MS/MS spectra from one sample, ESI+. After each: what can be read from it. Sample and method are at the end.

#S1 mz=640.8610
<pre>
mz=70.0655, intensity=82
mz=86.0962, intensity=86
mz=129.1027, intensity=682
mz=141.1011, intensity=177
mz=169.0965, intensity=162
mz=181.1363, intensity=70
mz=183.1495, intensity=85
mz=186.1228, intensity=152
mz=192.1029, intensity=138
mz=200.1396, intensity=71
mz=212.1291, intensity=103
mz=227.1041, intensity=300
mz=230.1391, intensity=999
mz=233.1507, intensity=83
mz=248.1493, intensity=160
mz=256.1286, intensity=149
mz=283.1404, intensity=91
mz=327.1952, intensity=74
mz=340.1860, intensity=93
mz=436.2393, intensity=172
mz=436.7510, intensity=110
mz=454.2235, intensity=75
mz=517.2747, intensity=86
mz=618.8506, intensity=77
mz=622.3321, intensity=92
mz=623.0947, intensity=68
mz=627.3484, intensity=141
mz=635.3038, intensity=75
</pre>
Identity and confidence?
Fragments with one fitting formula: 129.1027 C6H13N2O+, 86.0962 C5H12N+, 70.0655 C4H8N+. Formula: undetermined. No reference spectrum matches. Eluted at 4.0 min.

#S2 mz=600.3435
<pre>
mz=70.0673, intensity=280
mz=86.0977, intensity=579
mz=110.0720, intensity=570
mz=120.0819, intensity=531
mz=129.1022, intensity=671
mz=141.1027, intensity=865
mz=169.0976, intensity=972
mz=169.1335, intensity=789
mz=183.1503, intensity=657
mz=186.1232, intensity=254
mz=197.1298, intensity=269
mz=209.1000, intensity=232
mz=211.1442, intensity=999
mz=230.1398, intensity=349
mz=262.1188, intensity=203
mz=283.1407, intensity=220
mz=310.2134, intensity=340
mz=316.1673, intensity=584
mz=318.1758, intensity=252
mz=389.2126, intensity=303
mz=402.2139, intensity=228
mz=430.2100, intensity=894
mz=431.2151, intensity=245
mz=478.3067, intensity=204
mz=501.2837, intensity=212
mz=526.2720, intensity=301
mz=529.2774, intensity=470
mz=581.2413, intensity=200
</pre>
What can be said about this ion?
Fragments with one fitting formula: 169.0976 C8H13N2O2+, 141.1027 C7H13N2O+, 129.1022 C6H13N2O+. Formula: undetermined. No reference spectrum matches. Eluted at 4.1 min.

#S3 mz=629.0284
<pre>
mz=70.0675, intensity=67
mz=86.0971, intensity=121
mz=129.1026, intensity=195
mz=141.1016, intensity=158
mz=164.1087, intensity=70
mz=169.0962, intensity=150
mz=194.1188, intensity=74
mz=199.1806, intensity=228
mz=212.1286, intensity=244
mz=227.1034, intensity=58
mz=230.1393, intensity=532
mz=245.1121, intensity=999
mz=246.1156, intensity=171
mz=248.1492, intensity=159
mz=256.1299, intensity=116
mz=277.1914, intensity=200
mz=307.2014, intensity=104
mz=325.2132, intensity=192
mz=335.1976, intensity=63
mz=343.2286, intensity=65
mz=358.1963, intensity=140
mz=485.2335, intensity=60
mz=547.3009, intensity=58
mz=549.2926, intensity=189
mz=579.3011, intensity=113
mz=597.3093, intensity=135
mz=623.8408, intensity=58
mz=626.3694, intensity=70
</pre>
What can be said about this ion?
Fragments with one fitting formula: 129.1026 C6H13N2O+, 86.0971 C5H12N+. Formula: undetermined. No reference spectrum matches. Eluted at 3.8 min.

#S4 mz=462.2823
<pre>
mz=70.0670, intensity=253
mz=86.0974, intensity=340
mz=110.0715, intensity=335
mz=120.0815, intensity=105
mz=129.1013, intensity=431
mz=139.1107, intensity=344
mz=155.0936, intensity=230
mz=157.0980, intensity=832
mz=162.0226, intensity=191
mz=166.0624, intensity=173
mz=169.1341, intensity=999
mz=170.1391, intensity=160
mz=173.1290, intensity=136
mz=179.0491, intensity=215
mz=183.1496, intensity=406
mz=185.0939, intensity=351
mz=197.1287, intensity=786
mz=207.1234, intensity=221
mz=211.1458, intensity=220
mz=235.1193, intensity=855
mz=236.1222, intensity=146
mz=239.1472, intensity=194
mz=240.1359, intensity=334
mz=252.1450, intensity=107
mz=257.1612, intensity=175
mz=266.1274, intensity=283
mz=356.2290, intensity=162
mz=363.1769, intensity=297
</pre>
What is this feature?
Fragments with one fitting formula: 173.1290 C8H17N2O2+, 169.1341 C9H17N2O+, 157.0980 C7H13N2O2+, 120.0815 C8H10N+, 110.0715 C5H8N3+. Formula: undetermined. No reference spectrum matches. Eluted at 3.8 min.

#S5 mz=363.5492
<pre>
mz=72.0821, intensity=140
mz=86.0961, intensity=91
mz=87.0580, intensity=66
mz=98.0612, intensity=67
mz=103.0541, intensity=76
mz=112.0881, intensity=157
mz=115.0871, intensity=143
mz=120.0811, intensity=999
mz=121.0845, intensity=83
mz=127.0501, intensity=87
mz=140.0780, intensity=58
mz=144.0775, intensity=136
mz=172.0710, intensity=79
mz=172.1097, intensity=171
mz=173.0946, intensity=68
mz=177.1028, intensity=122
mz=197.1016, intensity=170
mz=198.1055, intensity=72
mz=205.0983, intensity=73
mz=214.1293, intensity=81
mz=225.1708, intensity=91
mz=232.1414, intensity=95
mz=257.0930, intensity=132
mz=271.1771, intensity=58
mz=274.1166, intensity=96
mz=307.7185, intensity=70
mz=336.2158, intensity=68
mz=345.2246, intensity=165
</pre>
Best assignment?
Fragments with one fitting formula: 144.0775 C5H10N3O2+, 127.0501 C5H7N2O2+, 120.0811 C8H10N+, 115.0871 C5H11N2O+, 103.0541 C8H7+, 86.0961 C5H12N+. Formula: undetermined. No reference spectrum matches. Eluted at 3.7 min.

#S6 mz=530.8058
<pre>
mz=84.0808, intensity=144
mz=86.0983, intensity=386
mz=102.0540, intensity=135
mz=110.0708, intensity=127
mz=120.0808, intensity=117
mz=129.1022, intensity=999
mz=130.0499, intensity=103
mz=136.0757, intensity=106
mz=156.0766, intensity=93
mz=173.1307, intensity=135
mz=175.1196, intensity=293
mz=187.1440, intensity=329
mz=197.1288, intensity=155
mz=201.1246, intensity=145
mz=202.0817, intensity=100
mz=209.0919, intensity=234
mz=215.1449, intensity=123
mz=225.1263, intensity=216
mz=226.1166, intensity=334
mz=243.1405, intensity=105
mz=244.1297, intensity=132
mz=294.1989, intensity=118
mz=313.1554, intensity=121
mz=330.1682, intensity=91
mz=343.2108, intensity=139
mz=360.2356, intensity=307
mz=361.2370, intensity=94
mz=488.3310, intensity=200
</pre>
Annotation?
Fragments with one fitting formula: 156.0766 C6H10N3O2+, 136.0757 C8H10NO+, 130.0499 C5H8NO3+, 129.1022 C6H13N2O+, 120.0808 C8H10N+, 84.0808 C5H10N+. Formula: undetermined. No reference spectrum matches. Eluted at 3.7 min.

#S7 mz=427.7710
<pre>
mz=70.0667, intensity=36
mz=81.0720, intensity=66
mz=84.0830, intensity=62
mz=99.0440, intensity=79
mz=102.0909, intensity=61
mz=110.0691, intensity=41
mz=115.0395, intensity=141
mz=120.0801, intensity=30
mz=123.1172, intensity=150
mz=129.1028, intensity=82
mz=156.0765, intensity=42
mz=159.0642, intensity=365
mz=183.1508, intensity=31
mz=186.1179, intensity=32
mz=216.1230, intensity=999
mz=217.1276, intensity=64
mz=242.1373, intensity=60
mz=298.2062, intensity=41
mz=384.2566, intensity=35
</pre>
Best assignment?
Fragments with one fitting formula: 129.1028 C6H13N2O+, 123.1172 C9H15+, 115.0395 C5H7O3+, 99.0440 C5H7O2+. Formula: undetermined. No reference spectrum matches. Eluted at 3.9 min.

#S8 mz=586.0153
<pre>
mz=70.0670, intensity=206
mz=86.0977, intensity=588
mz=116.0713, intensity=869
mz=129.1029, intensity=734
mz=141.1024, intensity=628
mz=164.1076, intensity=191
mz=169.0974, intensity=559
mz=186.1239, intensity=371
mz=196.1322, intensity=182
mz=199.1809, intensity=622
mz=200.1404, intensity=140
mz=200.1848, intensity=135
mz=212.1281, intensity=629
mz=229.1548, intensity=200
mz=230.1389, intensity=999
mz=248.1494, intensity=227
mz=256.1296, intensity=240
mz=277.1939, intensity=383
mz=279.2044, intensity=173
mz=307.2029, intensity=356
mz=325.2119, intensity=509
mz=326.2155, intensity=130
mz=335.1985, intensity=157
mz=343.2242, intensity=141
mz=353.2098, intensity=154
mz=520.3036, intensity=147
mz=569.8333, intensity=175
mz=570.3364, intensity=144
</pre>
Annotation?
Fragments with one fitting formula: 169.0974 C8H13N2O2+, 164.1076 C10H14NO+, 141.1024 C7H13N2O+, 129.1029 C6H13N2O+, 116.0713 C5H10NO2+. Formula: undetermined. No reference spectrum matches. Eluted at 3.8 min.

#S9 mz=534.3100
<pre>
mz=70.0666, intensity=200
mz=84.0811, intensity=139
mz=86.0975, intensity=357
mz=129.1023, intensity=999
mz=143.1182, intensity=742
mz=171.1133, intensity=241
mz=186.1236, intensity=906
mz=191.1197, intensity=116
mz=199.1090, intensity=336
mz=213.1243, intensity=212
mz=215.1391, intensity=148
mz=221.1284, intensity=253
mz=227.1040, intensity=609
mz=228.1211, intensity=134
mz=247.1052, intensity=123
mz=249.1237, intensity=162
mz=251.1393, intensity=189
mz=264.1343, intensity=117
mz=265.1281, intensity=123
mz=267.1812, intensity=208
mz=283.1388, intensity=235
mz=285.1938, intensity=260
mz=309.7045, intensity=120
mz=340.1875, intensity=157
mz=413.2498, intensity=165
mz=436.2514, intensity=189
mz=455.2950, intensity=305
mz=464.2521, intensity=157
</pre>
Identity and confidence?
Fragments with one fitting formula: 171.1133 C8H15N2O2+, 143.1182 C7H15N2O+, 129.1023 C6H13N2O+, 84.0811 C5H10N+. Formula: undetermined. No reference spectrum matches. Eluted at 3.8 min.

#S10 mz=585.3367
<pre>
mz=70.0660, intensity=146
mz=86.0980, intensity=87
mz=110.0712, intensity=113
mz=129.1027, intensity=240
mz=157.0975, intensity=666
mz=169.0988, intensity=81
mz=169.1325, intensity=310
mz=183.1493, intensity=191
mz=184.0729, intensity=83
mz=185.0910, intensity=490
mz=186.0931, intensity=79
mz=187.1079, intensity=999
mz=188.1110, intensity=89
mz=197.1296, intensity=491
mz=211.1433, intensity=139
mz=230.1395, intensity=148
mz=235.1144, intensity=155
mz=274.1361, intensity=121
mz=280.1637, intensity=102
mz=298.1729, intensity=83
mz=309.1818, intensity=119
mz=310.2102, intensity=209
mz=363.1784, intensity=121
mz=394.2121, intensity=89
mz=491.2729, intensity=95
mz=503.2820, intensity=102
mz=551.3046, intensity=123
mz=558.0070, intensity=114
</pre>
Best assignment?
Ion formula probably C25H45N8O8+. The call may need more than this one scan. Estimated probability 0.69. Eluted at 3.7 min.
Structure candidates for C25H44N8O8 [M+H]+, most likely first: CC(C)C(NC(=O)C1CCCN1C(=O)C(CC(=O)O)NC(=O)C(NC(=O)C(N)CCCNC(=N)N)C(C)C)C(=O)O (in silico) (0.10); none of these (0.90)
Peak assignments: 70.0660 C4H8N+; 110.0712 C5H8N3+; 129.1027 C6H13N2O+; 157.0975 C7H13N2O2+; 183.1493 C10H19N2O+; 184.0729 C7H10N3O3+; 185.0910 C6H11N5O2+•; 187.1079 C8H15N2O3+; 197.1296 C10H17N2O2+; 211.1433 C9H17N5O+•; 230.1395 C11H20NO4+; 274.1361 C6H20N5O7+; 298.1729 C9H24N5O6+; 309.1818 C16H25N2O4+; 310.2102 C11H28N5O5+; 491.2729 C22H35N8O5+ loss of C3H10O3; 503.2820 C21H39N6O8+ loss of C4H6N2

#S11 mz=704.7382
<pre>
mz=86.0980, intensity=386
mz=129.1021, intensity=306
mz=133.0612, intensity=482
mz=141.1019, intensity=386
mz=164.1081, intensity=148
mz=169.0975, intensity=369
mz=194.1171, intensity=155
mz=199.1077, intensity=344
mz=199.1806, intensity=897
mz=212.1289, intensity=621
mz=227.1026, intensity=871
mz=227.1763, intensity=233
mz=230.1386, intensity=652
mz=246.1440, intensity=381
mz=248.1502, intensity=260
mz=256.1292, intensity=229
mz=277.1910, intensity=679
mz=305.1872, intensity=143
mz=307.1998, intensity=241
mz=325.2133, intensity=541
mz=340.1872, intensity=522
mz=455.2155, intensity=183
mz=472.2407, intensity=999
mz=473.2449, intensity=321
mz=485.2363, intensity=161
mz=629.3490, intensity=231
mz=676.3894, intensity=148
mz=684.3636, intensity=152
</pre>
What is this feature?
Fragments with one fitting formula: 169.0975 C8H13N2O2+. Formula: undetermined. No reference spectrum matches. Eluted at 4.1 min.

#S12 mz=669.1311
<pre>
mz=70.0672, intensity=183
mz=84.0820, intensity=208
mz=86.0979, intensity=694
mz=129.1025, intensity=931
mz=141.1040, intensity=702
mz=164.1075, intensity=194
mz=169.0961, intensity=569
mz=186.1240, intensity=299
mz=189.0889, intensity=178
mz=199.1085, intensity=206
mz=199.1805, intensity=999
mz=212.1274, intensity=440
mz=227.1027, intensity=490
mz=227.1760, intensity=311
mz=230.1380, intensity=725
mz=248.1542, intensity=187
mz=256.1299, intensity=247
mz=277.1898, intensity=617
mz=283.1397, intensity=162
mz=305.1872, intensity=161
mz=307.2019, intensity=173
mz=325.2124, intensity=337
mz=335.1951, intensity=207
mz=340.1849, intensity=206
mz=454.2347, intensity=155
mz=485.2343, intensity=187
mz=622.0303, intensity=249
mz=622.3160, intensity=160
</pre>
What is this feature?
Fragments with one fitting formula: 164.1075 C10H14NO+, 129.1025 C6H13N2O+. Formula: undetermined. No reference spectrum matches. Eluted at 4.1 min.

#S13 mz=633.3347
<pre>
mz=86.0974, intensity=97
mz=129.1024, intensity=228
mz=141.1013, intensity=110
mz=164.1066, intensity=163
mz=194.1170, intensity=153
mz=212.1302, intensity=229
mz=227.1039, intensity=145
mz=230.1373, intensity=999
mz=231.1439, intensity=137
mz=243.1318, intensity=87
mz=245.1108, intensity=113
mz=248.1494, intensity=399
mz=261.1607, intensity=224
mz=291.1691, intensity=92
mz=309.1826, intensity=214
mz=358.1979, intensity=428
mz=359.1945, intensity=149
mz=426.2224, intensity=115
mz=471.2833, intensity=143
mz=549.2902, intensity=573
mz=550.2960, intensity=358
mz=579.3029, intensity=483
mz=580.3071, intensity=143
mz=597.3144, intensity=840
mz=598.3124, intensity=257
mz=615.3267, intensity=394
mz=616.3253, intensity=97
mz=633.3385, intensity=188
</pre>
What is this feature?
Losses from the precursor: H2O to 615.3267, 2 H2O to 597.3144, 3 H2O to 579.3029, C6H10O5 to 471.2833. Fragments with one fitting formula: 129.1024 C6H13N2O+. Formula: undetermined. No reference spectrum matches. Eluted at 3.8 min.

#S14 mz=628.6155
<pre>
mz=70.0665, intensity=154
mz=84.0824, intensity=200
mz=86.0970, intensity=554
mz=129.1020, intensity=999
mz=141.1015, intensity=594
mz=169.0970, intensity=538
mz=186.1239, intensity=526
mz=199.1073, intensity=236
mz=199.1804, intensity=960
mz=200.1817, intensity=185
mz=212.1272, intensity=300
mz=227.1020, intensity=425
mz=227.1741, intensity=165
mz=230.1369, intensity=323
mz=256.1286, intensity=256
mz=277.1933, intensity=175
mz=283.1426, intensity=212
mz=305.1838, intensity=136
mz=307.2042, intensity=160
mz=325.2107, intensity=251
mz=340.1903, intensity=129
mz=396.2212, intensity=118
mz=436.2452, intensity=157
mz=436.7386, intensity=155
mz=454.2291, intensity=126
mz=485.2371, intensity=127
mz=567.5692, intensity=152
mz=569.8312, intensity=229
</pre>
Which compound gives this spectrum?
Fragments with one fitting formula: 86.0970 C5H12N+. Formula: undetermined. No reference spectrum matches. Eluted at 4.2 min.

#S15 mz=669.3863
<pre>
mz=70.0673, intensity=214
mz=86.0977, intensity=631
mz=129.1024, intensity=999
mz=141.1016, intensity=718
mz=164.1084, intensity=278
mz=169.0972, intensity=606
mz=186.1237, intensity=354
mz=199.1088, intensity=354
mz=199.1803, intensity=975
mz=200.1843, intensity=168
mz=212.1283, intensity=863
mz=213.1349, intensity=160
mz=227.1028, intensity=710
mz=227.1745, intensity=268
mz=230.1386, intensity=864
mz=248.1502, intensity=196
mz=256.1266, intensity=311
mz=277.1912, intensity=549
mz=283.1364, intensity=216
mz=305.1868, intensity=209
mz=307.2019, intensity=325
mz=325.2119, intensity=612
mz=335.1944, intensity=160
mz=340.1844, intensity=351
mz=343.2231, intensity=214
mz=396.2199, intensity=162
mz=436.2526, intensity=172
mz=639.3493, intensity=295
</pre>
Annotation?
Fragments with one fitting formula: 169.0972 C8H13N2O2+, 129.1024 C6H13N2O+. Formula: undetermined. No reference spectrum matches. Eluted at 4.1 min.

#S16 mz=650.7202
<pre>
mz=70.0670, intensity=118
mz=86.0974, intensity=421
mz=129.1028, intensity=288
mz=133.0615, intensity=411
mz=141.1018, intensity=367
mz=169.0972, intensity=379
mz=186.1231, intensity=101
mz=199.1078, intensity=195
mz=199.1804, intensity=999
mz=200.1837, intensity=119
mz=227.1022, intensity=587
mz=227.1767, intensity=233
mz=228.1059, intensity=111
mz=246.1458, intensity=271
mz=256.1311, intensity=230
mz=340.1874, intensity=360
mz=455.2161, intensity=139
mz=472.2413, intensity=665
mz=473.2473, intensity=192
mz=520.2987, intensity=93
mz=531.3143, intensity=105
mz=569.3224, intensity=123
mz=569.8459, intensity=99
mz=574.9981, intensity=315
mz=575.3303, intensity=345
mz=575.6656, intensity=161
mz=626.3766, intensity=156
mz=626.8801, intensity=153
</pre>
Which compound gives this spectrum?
Fragments with one fitting formula: 169.0972 C8H13N2O2+, 129.1028 C6H13N2O+. Formula: undetermined. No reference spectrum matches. Eluted at 4.1 min.

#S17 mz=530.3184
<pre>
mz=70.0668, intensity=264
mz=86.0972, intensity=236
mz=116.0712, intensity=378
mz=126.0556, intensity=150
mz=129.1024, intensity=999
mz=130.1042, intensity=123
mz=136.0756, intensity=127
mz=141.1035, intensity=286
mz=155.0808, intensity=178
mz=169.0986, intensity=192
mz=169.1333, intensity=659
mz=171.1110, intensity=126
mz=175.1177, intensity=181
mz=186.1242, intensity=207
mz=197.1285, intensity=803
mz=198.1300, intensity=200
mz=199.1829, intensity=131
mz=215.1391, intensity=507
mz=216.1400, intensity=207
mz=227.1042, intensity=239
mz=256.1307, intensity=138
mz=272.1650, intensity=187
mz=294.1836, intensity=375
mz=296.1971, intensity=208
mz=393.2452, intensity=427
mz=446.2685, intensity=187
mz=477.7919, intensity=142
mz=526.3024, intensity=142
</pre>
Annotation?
Fragments with one fitting formula: 129.1024 C6H13N2O+, 126.0556 C6H8NO2+, 116.0712 C5H10NO2+, 86.0972 C5H12N+. Formula: undetermined. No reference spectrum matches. Eluted at 3.8 min.

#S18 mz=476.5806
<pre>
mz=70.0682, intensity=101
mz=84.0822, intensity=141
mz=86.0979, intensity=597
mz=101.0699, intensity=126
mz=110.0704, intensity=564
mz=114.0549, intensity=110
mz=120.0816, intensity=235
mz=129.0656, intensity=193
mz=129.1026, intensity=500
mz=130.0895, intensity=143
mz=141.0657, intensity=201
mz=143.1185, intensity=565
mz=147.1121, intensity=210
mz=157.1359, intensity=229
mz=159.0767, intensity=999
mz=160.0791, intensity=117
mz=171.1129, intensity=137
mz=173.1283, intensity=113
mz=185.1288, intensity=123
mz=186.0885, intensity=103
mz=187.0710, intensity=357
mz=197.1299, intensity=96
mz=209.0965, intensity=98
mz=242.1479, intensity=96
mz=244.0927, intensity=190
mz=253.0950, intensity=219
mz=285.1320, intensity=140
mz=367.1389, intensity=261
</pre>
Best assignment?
Fragments with one fitting formula: 171.1129 C8H15N2O2+, 159.0767 C6H11N2O3+, 143.1185 C7H15N2O+, 141.0657 C6H9N2O2+, 129.1026 C6H13N2O+, 129.0656 C5H9N2O2+, 120.0816 C8H10N+, 114.0549 C5H8NO2+. Formula: undetermined. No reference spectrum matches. Eluted at 3.7 min.

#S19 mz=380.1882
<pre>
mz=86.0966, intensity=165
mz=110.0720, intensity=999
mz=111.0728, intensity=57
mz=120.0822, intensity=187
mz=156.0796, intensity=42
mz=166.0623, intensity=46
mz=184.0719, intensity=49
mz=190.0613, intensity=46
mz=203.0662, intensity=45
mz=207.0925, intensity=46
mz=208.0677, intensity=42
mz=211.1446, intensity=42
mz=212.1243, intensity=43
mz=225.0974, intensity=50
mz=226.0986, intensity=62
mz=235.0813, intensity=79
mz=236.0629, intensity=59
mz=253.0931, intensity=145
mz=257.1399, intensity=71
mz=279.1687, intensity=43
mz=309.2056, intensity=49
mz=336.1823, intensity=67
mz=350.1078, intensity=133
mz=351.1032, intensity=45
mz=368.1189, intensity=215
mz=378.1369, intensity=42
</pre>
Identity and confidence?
Fragments with one fitting formula: 110.0720 C5H8N3+, 86.0966 C5H12N+. Formula: undetermined. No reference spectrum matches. Eluted at 3.9 min.

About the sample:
Source given for the study: food metagenome
Mass spectrometer: maXis
Material: Elk
Setting: solid material, frozen
Method: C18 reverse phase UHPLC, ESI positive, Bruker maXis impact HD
Extract: ethanol-water (19:1)
Title: GFOP - Food - Beverage - Data set 1
